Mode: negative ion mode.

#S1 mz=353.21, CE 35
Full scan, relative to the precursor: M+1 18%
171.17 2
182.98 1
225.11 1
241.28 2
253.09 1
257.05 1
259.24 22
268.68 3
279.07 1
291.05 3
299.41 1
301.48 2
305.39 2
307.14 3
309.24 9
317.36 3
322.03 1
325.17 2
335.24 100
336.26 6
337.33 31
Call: Best ion formula, uncertain: C23H29O3-. The call may need more than this one scan. It comes off at 86.3 min.

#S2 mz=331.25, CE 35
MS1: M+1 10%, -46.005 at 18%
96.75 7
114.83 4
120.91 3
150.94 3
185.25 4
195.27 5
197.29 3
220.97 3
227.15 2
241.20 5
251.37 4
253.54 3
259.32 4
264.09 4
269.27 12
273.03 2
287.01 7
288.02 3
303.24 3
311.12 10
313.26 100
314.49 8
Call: Best ion formula, uncertain: C18H35O5-. Another ion of the same compound would help confirm this. It comes off at 87.1 min.

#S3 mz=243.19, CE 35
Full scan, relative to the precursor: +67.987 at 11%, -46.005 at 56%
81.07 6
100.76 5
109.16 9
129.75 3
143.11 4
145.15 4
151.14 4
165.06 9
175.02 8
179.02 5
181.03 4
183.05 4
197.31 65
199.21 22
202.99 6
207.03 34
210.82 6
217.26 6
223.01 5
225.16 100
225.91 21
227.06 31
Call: Best ion formula, uncertain: C14H27O3-. A better scan would help confirm this. It comes off at 88.3 min.

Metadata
Mass spectrometer: LTQ-FT (Thermo Fisher Scientific)
Sample metadata: blank or medium control
Project: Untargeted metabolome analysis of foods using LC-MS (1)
